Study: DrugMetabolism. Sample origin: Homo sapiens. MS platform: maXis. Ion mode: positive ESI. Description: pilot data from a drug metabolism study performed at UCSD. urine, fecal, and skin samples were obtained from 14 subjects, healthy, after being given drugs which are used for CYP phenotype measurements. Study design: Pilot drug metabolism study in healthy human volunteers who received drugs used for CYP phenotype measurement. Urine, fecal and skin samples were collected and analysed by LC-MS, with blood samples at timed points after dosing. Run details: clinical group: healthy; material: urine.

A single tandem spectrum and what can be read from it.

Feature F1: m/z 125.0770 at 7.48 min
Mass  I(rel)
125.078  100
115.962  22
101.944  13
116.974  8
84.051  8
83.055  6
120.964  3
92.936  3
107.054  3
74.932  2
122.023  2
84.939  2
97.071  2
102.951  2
Likely inorganic or metal-containing ion. This scan alone may not settle the call. Estimated probability 0.78.
